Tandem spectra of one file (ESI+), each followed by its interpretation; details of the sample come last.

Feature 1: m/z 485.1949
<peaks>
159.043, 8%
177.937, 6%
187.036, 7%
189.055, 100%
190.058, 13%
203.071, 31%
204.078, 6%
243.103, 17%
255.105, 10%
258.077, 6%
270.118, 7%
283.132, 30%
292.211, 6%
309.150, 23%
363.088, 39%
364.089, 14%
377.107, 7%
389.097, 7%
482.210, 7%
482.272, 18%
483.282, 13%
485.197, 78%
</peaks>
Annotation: Assigned ions: 363.088 C21H15O6+, 283.132 C18H19O3+, 203.071 C12H11O3+, 189.055 C11H9O3+. C30H29O6+; most likely C30H28O6 as [M+H]+. No structure assigned. RT = 8.5 min

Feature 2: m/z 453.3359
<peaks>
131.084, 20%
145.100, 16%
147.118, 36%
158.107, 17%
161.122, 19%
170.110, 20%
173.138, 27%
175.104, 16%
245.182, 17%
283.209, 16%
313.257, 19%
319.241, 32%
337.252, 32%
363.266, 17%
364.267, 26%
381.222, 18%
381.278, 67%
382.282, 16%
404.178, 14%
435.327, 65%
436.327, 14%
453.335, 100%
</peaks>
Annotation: Peaks explained: 435.327 C30H43O2+, 381.278 C26H37O2+, 147.118 C11H15+. Composition C30H45O3+; not identified further. RT = 8.8 min

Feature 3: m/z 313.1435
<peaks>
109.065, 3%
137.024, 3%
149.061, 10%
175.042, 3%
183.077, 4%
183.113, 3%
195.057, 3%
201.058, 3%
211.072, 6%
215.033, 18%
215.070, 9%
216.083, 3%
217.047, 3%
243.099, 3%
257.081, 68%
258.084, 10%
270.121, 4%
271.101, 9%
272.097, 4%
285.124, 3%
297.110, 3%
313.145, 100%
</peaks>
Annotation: Assigned ions: 257.081 C15H13O4+, 215.070 C13H11O3+, 137.024 C7H5O3+. C19H21O4+; most likely C19H20O4 as [M+H]+. No structure assigned. RT = 8.7 min

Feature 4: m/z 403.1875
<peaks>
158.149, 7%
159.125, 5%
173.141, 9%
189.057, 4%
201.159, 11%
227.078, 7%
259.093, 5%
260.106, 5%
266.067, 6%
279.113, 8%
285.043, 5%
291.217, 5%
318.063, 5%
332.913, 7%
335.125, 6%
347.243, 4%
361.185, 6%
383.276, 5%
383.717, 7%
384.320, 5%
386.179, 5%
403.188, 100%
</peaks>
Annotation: Ion formula probably C24H28NaO4+. Another ion of the same compound would help confirm this. RT = 8.7 min

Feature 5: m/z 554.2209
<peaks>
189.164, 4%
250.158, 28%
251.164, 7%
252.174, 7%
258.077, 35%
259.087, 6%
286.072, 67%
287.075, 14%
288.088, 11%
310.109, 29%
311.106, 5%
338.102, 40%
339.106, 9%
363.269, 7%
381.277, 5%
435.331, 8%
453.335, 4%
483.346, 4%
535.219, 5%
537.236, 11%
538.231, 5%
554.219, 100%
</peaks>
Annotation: Ranked ion formulas (unconfirmed): C30H36NO7S+ (74% of fragment height). RT = 8.7 min

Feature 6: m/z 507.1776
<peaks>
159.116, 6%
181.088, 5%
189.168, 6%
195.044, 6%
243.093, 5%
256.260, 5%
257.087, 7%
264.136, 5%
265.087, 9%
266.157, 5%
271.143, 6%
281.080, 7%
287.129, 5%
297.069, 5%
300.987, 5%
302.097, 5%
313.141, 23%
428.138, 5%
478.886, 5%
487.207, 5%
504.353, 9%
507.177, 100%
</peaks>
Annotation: Ion formula probably C30H28NaO6+. A better scan would help confirm this. RT = 8.5 min

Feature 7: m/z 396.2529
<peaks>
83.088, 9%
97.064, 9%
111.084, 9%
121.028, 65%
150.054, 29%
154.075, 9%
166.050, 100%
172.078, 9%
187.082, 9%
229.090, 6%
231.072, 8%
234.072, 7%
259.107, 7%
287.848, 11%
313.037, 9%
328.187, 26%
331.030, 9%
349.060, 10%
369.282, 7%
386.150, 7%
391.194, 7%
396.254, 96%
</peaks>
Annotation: Ion formula probably C25H34NO3+. A better scan would help confirm this. RT = 8.4 min

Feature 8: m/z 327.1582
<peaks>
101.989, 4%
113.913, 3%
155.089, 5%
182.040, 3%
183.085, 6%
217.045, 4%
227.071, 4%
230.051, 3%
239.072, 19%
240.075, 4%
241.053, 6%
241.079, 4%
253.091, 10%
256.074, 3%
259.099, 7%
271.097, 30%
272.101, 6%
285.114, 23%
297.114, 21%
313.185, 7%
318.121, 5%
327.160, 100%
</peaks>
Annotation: Composition C20H23O4+; not identified further. A better scan would help confirm this. RT = 8.5 min

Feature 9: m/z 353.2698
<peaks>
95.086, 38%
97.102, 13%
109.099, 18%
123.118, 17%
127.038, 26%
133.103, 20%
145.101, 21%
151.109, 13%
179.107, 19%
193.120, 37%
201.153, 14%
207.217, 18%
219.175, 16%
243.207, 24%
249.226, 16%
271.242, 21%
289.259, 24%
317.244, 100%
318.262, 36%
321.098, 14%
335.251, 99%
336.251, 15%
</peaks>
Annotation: Composition C21H37O4+; not identified further. A better scan would help confirm this. Some main peaks are unassigned, so the spectrum may be mixed. RT = 8.7 min

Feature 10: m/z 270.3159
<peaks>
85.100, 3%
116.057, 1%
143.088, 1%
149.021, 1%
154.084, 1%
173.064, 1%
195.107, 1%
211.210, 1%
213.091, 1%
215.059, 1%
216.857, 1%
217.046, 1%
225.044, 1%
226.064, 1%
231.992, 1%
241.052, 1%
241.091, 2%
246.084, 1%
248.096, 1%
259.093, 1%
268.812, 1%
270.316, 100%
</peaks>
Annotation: Composition C18H40N+; not identified further. RT = 8.3 min

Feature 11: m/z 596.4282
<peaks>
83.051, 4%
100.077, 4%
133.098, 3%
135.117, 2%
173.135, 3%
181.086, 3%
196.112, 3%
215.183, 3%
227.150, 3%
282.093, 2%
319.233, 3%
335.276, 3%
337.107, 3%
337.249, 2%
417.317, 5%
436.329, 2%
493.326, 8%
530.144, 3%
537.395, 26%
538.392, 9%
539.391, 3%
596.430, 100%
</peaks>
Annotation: By mass alone: 135.117 C10H15+. RT = 8.7 min

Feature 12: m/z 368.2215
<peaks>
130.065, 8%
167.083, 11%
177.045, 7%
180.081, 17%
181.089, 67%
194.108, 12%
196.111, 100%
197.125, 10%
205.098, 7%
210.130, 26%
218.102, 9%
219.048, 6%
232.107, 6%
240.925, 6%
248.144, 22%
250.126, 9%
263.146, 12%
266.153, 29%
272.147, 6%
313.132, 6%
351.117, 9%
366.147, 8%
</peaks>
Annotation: Ion formula probably C23H30NO3+. A better scan would help confirm this. RT = 8.5 min

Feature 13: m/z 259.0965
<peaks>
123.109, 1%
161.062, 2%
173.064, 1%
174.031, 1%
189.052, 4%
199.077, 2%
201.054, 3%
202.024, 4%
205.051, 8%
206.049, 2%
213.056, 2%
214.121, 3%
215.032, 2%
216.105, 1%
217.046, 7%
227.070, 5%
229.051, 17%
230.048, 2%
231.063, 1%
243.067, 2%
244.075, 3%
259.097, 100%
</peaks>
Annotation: Composition C15H15O4+; not identified further. A better scan would help confirm this. RT = 8.6 min

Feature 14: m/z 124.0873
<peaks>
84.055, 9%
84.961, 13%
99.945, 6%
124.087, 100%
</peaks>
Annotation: Ion formula probably C6H10N3+. A better scan would help confirm this. RT = 8.5 min

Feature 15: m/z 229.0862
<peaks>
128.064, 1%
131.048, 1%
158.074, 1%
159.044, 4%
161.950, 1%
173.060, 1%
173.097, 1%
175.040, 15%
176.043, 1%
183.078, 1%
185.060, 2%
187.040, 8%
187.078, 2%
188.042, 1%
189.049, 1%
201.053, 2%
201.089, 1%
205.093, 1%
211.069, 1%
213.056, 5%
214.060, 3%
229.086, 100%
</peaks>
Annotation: C14H13O3+; most likely C14H12O3 as [M+H]+. No structure assigned. Class: Coumarins and derivatives. A better scan would help confirm this. RT = 8.2 min.
Candidates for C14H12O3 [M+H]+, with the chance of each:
  Seselin, CC1(C)C=Cc2c(ccc3ccc(=O)oc23)O1 0.08
  angenomalin, C=C(C)C1Cc2c(ccc3ccc(=O)oc23)O1 0.07
  something else 0.85

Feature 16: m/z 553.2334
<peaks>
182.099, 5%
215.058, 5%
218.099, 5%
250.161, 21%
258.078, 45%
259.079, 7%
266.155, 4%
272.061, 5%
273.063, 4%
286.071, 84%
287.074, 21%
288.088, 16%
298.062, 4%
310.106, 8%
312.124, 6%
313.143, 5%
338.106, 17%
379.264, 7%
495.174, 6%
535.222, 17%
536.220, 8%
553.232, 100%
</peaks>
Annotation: Ranked ion formulas (unconfirmed): C25H37N4O8S+ (85% of fragment height). Losses from the precursor: H2O to 535.222. RT = 8.5 min

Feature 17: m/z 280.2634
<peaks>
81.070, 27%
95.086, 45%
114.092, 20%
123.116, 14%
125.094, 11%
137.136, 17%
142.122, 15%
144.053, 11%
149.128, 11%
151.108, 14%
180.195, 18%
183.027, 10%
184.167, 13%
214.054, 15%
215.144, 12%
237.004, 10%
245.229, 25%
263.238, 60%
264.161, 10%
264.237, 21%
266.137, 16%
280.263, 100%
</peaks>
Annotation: Main product ions: 263.238 C18H31O+, 95.086 C7H11+, 81.070 C6H9+. Tentatively the lipid FA 18:2 amide (C18H33NO, [M+H]+). RT = 8.7 min

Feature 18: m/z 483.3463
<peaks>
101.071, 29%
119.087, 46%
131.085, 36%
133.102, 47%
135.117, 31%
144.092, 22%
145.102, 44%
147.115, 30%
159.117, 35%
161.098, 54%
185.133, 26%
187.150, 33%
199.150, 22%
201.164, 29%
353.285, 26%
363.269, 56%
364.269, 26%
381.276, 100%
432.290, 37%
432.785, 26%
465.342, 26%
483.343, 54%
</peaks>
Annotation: By mass alone: 159.117 C12H15+, 145.102 C11H13+, 131.085 C10H11+. RT = 8.7 min

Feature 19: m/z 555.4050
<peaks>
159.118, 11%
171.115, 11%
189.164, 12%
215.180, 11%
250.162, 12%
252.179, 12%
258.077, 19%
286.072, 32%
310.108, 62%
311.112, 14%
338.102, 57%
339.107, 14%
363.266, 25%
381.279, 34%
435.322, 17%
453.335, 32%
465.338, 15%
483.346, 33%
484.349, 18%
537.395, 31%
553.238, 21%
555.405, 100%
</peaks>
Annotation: Ion formula probably C35H55O5+. A better scan would help confirm this. RT = 8.7 min

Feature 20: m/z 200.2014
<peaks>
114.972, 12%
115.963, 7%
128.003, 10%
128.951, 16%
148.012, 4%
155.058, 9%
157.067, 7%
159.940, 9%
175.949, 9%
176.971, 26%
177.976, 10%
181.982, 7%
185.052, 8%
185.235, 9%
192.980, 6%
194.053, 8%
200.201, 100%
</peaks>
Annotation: Ion formula probably C12H26NO+. A better scan would help confirm this. RT = 8.2 min

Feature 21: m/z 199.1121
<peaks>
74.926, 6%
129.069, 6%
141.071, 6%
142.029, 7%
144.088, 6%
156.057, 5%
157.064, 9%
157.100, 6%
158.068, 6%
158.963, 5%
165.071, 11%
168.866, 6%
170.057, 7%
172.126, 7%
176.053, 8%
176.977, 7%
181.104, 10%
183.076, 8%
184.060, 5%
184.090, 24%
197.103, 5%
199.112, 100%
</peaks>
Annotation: Composition C14H15O+; not identified further. A better scan would help confirm this. RT = 8.7 min

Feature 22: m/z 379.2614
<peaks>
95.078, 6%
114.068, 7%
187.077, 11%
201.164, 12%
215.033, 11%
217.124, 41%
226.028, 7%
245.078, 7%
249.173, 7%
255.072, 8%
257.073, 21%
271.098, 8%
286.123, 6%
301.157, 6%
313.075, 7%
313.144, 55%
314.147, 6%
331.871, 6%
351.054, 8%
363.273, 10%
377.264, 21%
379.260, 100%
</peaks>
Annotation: Composition C24H36NaO2+; not identified further. Another ion of the same compound would help confirm this. RT = 8.8 min

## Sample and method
Species: Citrus sinensis
Instrument: maXis 4G
Preparation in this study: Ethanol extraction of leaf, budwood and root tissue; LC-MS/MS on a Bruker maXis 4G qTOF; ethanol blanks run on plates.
Sample: disease rating: 4; extract: ethanol; material: Roots; genotype: rootstock Swingle; health: Sick; strain: Valencia scion; setting: orchard grove
Study: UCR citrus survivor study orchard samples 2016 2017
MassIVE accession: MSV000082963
